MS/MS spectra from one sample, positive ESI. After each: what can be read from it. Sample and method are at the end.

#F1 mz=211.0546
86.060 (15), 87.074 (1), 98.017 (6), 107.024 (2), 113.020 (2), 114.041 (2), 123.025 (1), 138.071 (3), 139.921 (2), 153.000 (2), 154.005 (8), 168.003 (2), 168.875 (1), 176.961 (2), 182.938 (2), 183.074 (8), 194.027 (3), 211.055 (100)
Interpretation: Mass differences fit NH3 to 194.027. Low-mass fragments fit 86.060 C4H8NO+. No confident formula. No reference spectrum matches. It comes off at 235 s.

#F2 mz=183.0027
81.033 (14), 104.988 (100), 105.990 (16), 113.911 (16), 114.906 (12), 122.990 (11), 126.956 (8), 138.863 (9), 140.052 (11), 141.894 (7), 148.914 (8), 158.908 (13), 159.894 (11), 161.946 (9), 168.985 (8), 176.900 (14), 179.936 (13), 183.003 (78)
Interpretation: Reads as inorganic or metal-containing ion. A better scan would help confirm this. (p = 0.77). It comes off at 235 s.

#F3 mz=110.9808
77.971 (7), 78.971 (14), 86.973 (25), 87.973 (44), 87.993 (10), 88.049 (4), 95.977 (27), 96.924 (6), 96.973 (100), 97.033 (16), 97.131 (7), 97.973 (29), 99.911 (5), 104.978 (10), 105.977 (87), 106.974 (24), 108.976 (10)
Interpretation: Reads as inorganic or metal-containing ion. (p = 0.80). It comes off at 290 s.

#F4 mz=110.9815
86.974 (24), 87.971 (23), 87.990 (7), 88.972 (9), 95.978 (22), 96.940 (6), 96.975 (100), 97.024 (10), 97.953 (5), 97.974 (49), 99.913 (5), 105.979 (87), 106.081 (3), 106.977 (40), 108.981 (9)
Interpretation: Reads as inorganic or metal-containing ion. (p = 0.80). It comes off at 298 s.

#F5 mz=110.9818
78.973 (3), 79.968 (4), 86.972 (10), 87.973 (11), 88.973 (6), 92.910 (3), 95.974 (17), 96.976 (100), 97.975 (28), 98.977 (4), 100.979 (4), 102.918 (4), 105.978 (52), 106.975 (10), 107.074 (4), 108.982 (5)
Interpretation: Reads as inorganic or metal-containing ion. (p = 0.80). It comes off at 299 s.

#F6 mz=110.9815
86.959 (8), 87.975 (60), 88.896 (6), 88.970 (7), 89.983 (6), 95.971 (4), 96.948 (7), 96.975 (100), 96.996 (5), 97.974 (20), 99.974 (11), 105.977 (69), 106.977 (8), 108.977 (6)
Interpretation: Reads as inorganic or metal-containing ion. (p = 0.80). It comes off at 300 s.

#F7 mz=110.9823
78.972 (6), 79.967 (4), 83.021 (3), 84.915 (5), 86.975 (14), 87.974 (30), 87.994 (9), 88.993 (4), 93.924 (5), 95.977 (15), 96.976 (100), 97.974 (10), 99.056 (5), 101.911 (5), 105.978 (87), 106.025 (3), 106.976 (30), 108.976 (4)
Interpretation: Reads as inorganic or metal-containing ion. (p = 0.80). It comes off at 302 s.

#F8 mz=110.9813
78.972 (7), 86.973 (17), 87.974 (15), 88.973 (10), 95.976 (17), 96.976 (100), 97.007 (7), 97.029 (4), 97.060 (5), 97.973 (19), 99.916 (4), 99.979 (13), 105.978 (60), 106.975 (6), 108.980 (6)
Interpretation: Reads as inorganic or metal-containing ion. (p = 0.80). It comes off at 304 s.

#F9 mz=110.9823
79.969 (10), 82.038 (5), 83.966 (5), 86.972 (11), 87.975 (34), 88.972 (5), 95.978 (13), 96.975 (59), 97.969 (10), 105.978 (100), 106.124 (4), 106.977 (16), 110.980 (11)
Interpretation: Reads as inorganic or metal-containing ion. (p = 0.80). It comes off at 305 s.

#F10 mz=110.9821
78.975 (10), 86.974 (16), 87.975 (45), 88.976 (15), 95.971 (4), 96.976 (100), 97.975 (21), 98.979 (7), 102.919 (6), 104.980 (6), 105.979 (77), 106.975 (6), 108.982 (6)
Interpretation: Reads as inorganic or metal-containing ion. (p = 0.80). It comes off at 306 s.

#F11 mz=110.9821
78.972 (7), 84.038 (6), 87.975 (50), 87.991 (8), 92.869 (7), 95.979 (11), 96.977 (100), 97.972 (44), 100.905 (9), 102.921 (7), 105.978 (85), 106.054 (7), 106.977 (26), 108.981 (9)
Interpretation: Reads as inorganic or metal-containing ion. (p = 0.80). It comes off at 308 s.

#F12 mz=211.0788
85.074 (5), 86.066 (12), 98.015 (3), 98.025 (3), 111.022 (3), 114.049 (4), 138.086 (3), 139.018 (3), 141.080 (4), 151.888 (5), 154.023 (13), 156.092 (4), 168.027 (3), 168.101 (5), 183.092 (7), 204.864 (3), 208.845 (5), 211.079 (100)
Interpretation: Low-mass fragments fit 85.074 C4H9N2+. No confident formula. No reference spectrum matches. It comes off at 334 s.

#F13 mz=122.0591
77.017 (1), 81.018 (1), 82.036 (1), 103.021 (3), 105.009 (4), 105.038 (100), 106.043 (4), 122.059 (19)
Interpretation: Ion formula C7H8NO+; adduct and structure open. Some main peaks are unassigned, so the spectrum may be mixed. It comes off at 338 s.

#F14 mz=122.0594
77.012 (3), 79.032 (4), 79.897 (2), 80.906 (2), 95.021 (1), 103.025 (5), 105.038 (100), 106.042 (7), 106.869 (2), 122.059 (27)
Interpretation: Ion formula C7H8NO+; adduct and structure open. A better scan would help confirm this. Some main peaks are unassigned, so the spectrum may be mixed. It comes off at 340 s.

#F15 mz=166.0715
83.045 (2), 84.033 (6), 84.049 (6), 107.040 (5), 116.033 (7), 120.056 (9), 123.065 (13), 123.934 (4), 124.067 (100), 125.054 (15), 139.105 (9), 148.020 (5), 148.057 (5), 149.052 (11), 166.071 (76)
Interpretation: Mass differences fit HNCO to 123.065. No confident formula. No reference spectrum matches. It comes off at 455 s.

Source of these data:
Source given for the study: Escherichia coli
MS platform: maXis 4G
Study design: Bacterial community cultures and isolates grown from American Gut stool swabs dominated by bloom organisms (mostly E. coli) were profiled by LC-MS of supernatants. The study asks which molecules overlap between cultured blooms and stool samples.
Medium: tryptic soy broth
Material: culture supernatant
Extract: solid-phase extraction, methanol eluate
Project: AMG Bloom Attack
